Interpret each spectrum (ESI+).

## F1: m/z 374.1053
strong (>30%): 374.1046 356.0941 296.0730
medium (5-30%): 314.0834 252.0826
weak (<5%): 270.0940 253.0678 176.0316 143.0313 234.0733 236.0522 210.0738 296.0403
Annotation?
C13H21NNaO10+; most likely C13H21NO10 as [M+Na]+. No structure assigned. It comes off at 57.3 min.

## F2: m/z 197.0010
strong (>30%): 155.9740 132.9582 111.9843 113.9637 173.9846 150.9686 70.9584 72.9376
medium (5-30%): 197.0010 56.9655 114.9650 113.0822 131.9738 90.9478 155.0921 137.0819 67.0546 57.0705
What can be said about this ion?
Reads as inorganic or metal-containing ion. It comes off at 57.3 min.

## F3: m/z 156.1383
strong (>30%): 58.0658 [C3H8N+ (C6H10O lost)] 72.9376
medium (5-30%): 113.9637 156.1380 [C9H18NO+ (precursor)] 114.9659 73.9380 90.9480 114.0664 83.0495 [C5H7O+ (C4H11N lost)]
weak (<5%): 131.9741 91.9484 132.9761 128.1068 55.0549 56.9654 83.0733 110.0966 115.9643
What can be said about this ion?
[M+H]+ of C9H17NO, probably Triacetonamine, CC1(C)CC(=O)CC(C)(C)N1. It comes off at 57.7 min.
Structure candidates for C9H17NO [M+H]+, most likely first: Triacetonamine, CC1(C)CC(=O)CC(C)(C)N1 (0.88); something else (0.12)

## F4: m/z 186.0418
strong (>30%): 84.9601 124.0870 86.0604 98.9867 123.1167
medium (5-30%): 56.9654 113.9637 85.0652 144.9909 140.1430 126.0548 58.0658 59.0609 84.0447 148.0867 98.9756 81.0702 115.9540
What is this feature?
Fragments with one fitting formula: 84.0447 C4H6NO+, 81.0702 C6H9+, 59.0609 C2H7N2+. Often a marker: 84.0447 (glutamate or glutamine fragment); isomers are possible. No confident formula. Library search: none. It comes off at 57.7 min.

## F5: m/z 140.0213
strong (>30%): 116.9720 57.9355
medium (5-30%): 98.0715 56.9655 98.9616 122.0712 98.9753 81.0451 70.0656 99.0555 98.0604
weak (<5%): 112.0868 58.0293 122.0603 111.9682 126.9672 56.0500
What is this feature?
No confident formula. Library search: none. It comes off at 57.3 min.

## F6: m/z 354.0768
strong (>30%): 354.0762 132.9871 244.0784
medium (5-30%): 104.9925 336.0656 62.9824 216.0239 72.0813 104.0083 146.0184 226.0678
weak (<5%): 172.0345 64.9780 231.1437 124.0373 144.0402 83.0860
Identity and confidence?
Mass differences fit H2O to 336.0656. Fragments with one fitting formula: 72.0813 C4H10N+. No confident formula. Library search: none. It comes off at 57.6 min.

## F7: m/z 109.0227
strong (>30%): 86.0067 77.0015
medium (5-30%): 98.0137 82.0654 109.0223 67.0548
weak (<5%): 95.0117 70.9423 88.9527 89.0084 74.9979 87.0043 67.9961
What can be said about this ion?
No confident formula. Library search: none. It comes off at 57.3 min.

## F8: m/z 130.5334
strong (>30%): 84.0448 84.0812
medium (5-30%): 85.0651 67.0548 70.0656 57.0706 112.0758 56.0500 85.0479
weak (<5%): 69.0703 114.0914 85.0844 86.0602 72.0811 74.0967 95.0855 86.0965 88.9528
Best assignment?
No confident formula. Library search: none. It comes off at 57.2 min.

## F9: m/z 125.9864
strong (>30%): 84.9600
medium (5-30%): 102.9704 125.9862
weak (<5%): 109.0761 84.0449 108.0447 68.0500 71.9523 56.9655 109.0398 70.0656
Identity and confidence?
Reads as calcium adduct ion (CaC3H4NO2+). It comes off at 57.5 min.

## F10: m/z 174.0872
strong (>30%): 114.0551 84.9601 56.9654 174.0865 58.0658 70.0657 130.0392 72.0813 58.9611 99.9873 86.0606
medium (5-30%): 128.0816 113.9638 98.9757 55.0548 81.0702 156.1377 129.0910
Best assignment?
Ion formula probably C6H12N3O3+. This spectrum alone may not be enough to confirm it. It comes off at 57.1 min.

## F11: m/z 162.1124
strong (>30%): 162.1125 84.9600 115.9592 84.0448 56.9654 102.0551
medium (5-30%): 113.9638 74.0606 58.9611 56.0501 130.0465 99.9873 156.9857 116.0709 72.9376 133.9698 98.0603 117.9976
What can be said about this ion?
Ion formula probably C7H16NO3+. It comes off at 57.7 min.

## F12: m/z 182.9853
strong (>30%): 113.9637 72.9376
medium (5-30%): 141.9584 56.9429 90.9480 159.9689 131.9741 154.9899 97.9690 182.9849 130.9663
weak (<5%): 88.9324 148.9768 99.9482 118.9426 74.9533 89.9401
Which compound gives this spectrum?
Reads as inorganic or metal-containing ion. It comes off at 57.5 min.

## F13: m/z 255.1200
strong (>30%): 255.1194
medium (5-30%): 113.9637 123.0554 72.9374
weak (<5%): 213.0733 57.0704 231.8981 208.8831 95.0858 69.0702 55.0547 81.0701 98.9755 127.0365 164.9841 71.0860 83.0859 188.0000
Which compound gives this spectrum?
Mass differences fit C3H6 to 213.0733. Fragments with one fitting formula: 123.0554 C6H7N2O+, 95.0858 C7H11+, 83.0859 C6H11+, 81.0701 C6H9+, 71.0860 C5H11+, 69.0702 C5H9+, 57.0704 C4H9+, 55.0547 C4H7+. No confident formula. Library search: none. It comes off at 57.7 min.

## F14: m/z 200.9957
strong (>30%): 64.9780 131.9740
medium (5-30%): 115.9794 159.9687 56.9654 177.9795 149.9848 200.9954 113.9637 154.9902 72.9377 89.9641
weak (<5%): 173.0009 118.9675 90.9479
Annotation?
Reads as inorganic or metal-containing ion. It comes off at 57.6 min.

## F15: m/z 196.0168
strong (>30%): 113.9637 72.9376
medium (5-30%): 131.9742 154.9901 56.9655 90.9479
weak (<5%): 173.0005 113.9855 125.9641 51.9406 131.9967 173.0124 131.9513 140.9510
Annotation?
Reads as inorganic or metal-containing ion. It comes off at 57.5 min.

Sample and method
Acquired on: Q Exactive Plus
Sample: run type: blank; method: C8 reverse phase, positive mode ddMS2, Q Exactive Plus
Data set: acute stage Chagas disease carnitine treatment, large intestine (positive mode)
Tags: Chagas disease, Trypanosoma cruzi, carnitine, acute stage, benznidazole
